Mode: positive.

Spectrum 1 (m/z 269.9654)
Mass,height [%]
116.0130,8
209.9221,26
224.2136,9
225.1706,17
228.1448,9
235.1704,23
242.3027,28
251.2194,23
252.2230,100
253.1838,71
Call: Likely inorganic or metal-containing ion. This scan alone may not settle the call. It comes off at 67 s.

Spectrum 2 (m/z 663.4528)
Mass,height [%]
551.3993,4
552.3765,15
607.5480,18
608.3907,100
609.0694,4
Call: The ion is C42H64O4P+. This scan alone may not settle the call. Much of the strong signal is not assigned to this ion. It comes off at 63 s.

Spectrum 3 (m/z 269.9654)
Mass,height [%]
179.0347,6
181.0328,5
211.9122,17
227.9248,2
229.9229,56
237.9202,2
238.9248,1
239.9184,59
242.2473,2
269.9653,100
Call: Likely inorganic or metal-containing ion. It comes off at 66 s.

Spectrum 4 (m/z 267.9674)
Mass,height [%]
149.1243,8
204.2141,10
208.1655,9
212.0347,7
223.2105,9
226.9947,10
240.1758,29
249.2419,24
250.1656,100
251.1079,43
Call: Likely inorganic or metal-containing ion. This scan alone may not settle the call. It comes off at 66 s.

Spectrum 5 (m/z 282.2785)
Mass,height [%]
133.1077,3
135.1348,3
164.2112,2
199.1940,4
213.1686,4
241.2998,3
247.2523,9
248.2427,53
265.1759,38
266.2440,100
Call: Tentative composition C18H36NO+. This scan alone may not settle the call. Much of the strong signal is not assigned to this ion. It comes off at 61 s.

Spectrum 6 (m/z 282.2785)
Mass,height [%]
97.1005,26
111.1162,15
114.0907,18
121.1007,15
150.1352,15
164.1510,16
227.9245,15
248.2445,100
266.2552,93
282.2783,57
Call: The ion is C18H36NO+. Much of the strong signal is not assigned to this ion. It comes off at 60 s.

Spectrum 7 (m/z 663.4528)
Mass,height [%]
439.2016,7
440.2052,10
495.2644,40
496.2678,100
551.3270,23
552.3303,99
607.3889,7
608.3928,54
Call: The ion is C42H64O4P+. Much of the strong signal is not assigned to this ion. It comes off at 62 s.

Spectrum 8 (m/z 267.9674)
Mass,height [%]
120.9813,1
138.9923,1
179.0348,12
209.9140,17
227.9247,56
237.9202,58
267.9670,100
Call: Likely inorganic or metal-containing ion. It comes off at 65 s.

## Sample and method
Source given for the study: soil microbial community
MS platform: LTQ Orbitrap Velos Pro
Study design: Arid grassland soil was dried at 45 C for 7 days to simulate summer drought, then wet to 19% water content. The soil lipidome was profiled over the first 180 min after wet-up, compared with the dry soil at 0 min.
Sample: time: 20 min after wet-up; material: arid grassland soil; treatment: rewetting with water to 19% gravimetric water; method: LC-MS/MS positive mode, reversed-phase lipidomics
Study: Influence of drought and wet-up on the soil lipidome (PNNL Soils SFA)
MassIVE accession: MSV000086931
